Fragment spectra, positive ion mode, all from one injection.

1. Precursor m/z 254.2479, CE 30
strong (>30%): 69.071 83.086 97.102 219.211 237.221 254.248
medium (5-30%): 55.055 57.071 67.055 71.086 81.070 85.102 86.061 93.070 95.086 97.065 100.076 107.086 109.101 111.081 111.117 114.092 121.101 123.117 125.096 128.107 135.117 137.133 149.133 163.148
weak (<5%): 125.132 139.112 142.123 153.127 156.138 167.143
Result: Likely formula C16H31NO ([M+H]+, ion C16H32NO+). Class: Fatty Acyls. Estimated probability 0.75.
Peak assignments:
  m/z 254.248 C16H32NO+ precursor
  m/z 237.221 C16H29O+
  m/z 219.211 C16H27+
  m/z 167.143 C11H19O+
  m/z 156.138 C9H18NO+
  m/z 153.127 C10H17O+
  m/z 142.123 C8H16NO+
  m/z 139.112 C9H15O+
  m/z 137.133 C10H17+
  m/z 135.117 C10H15+
  m/z 128.107 C7H14NO+
  m/z 125.132 C9H17+
  m/z 125.096 C8H13O+
  m/z 123.117 C9H15+
  m/z 121.101 C9H13+
  m/z 114.092 C6H12NO+
  m/z 111.117 C8H15+
  m/z 111.081 C7H11O+
  m/z 109.101 C8H13+
  m/z 107.086 C8H11+
  m/z 100.076 C5H10NO+
  m/z 97.102 C7H13+
  m/z 97.065 C6H9O+
  m/z 95.086 C7H11+
  m/z 93.070 C7H9+
  m/z 86.061 C4H8NO+
  m/z 85.102 C6H13+
  m/z 83.086 C6H11+
  m/z 81.070 C6H9+
  m/z 71.086 C5H11+
  m/z 69.071 C5H9+
  m/z 67.055 C5H7+
  m/z 57.071 C4H9+
  m/z 55.055 C4H7+

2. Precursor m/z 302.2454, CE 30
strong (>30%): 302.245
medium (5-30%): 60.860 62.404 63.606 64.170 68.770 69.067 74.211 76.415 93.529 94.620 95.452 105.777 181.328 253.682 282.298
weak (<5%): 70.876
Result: Composition C18H33NNaO+; not identified further. Another ion of the same compound would help confirm this.

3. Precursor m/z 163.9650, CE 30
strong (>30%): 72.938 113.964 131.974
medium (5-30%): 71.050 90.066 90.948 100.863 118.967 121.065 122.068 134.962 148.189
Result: Reads as inorganic or metal-containing ion. Estimated probability 0.80.

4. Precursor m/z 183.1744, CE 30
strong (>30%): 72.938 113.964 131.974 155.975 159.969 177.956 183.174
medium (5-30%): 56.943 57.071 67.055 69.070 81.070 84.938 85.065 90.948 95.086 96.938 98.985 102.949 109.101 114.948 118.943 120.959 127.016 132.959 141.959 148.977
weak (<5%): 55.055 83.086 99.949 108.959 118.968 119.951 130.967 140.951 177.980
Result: Likely formula C12H22O ([M+H]+, ion C12H23O+). Much of the strong signal is not assigned to this ion.

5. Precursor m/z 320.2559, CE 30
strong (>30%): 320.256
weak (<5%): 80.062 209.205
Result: Composition C18H35NNaO2+; not identified further. Class: Fatty Acyls. Another ion of the same compound would help confirm this. Estimated probability 0.98.

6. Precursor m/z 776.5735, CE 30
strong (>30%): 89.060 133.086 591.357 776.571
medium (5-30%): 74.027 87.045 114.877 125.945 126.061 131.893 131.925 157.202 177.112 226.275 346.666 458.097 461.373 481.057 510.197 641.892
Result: Best ion formula, uncertain: C38H82NO14+. This spectrum alone may not be enough to confirm it.

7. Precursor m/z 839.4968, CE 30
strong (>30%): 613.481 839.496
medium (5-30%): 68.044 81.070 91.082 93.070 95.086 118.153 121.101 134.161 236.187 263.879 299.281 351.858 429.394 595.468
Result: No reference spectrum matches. No formula scored well. Low-mass fragments fit 121.101 C9H13+, 95.086 C7H11+, 93.070 C7H9+, 81.070 C6H9+.

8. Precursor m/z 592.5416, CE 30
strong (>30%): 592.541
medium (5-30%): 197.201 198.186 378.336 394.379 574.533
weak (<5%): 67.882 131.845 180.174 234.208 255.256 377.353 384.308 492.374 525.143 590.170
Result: [M+H]+ of C36H69N3O3; best candidate, uncertain: 1,14,27-triazacyclononatriacontane-2,15,28-trione, O=C1CCCCCCCCCCCNC(=O)CCCCCCCCCCCNC(=O)CCCCCCCCCCCN1. Estimated probability 0.52.
Peak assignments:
  m/z 592.541 C36H70N3O3+ precursor
  m/z 574.533 C36H68N3O2+
  m/z 377.353 C24H45N2O+
  m/z 234.208 C12H28NO3+
  m/z 198.186 C12H24NO+
  m/z 197.201 C12H25N2+
  m/z 180.174 C12H22N+
Possible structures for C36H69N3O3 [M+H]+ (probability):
  1,14,27-triazacyclononatriacontane-2,15,28-trione, O=C1CCCCCCCCCCCNC(=O)CCCCCCCCCCCNC(=O)CCCCCCCCCCCN1, p=0.52
  none of these, p=0.48

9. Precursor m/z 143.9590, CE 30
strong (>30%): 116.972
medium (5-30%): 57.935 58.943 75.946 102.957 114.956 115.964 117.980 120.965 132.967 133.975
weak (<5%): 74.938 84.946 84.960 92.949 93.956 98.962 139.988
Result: Reads as inorganic or metal-containing ion. Estimated probability 0.80.

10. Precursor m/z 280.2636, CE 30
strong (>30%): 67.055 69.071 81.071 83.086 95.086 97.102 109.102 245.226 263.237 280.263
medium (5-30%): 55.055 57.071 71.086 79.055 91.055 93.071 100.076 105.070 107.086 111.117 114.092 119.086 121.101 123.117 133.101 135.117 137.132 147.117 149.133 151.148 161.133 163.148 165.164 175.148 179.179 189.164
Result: Tentatively the lipid FA 18:2 amide (C18H33NO, [M+H]+). Estimated probability 0.66.
Peak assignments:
  m/z 280.263 C18H34NO+ precursor
  m/z 263.237 C18H31O+
  m/z 245.226 C18H29+
  m/z 179.179 C13H23+
  m/z 165.164 C12H21+
  m/z 163.148 C12H19+
  m/z 151.148 C11H19+
  m/z 149.133 C11H17+
  m/z 147.117 C11H15+
  m/z 137.132 C10H17+
  m/z 135.117 C10H15+
  m/z 133.101 C10H13+
  m/z 123.117 C9H15+
  m/z 121.101 C9H13+
  m/z 119.086 C9H11+
  m/z 114.092 C6H12NO+
  m/z 111.117 C8H15+
  m/z 109.102 C8H13+
  m/z 107.086 C8H11+
  m/z 105.070 C8H9+
  m/z 100.076 C5H10NO+
  m/z 97.102 C7H13+
  m/z 95.086 C7H11+
  m/z 93.071 C7H9+
  m/z 91.055 C7H7+
  m/z 83.086 C6H11+
  m/z 81.071 C6H9+
  m/z 79.055 C6H7+
  m/z 71.086 C5H11+
  m/z 69.071 C5H9+
  m/z 67.055 C5H7+
  m/z 57.071 C4H9+
  m/z 55.055 C4H7+

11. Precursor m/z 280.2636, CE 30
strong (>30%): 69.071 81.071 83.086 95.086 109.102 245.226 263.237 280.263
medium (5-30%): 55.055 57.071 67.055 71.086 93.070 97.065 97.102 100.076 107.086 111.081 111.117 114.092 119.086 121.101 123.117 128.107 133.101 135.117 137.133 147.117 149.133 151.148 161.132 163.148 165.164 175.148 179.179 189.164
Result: Tentatively the lipid FA 18:2 amide (C18H33NO, [M+H]+). Estimated probability 0.66.
Peak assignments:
  m/z 280.263 C18H34NO+ precursor
  m/z 263.237 C18H31O+
  m/z 245.226 C18H29+
  m/z 179.179 C13H23+
  m/z 165.164 C12H21+
  m/z 163.148 C12H19+
  m/z 151.148 C11H19+
  m/z 149.133 C11H17+
  m/z 147.117 C11H15+
  m/z 137.133 C10H17+
  m/z 135.117 C10H15+
  m/z 133.101 C10H13+
  m/z 128.107 C7H14NO+
  m/z 123.117 C9H15+
  m/z 121.101 C9H13+
  m/z 119.086 C9H11+
  m/z 114.092 C6H12NO+
  m/z 111.117 C8H15+
  m/z 111.081 C7H11O+
  m/z 109.102 C8H13+
  m/z 107.086 C8H11+
  m/z 100.076 C5H10NO+
  m/z 97.102 C7H13+
  m/z 97.065 C6H9O+
  m/z 95.086 C7H11+
  m/z 93.070 C7H9+
  m/z 83.086 C6H11+
  m/z 81.071 C6H9+
  m/z 71.086 C5H11+
  m/z 69.071 C5H9+
  m/z 67.055 C5H7+
  m/z 57.071 C4H9+
  m/z 55.055 C4H7+

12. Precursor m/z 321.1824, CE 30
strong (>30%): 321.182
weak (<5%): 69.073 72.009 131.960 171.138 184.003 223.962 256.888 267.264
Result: Composition C20H26NaO2+; not identified further. Another ion of the same compound would help confirm this.

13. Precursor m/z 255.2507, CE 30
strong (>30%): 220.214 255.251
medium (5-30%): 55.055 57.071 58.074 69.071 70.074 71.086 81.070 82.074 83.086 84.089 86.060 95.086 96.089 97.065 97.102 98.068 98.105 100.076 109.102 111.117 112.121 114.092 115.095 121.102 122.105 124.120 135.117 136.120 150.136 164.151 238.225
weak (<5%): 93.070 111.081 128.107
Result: Best ion formula, uncertain: C16H32NO+. What was isolated is the M+1 isotope of that ion. Estimated probability 0.73.

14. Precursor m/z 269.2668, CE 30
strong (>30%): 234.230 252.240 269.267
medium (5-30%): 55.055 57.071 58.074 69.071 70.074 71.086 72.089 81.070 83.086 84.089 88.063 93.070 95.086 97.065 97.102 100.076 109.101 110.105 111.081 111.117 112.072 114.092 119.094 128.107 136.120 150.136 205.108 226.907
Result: Composition C17H34NO+; not identified further. What was isolated is the M+1 isotope of that ion. Estimated probability 0.98.

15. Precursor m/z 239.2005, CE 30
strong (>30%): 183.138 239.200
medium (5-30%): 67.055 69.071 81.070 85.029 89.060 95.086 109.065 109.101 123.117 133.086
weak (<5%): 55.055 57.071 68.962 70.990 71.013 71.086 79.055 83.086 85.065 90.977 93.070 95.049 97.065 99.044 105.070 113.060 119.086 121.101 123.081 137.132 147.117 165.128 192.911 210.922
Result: Tentatively the lipid FA 11:2 ester of butanol (C15H26O2, [M+H]+). Estimated probability 0.52.
Peak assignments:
  m/z 239.200 C15H27O2+ precursor
  m/z 183.138 C11H19O2+
  m/z 123.117 C9H15+
  m/z 123.081 C8H11O+
  m/z 121.101 C9H13+
  m/z 119.086 C9H11+
  m/z 113.060 C6H9O2+
  m/z 109.101 C8H13+
  m/z 109.065 C7H9O+
  m/z 105.070 C8H9+
  m/z 99.044 C5H7O2+
  m/z 95.086 C7H11+
  m/z 95.049 C6H7O+
  m/z 85.029 C4H5O2+
  m/z 83.086 C6H11+
  m/z 81.070 C6H9+
  m/z 79.055 C6H7+
  m/z 71.086 C5H11+
  m/z 71.013 C3H3O2+
  m/z 69.071 C5H9+
  m/z 67.055 C5H7+
  m/z 57.071 C4H9+
  m/z 55.055 C4H7+
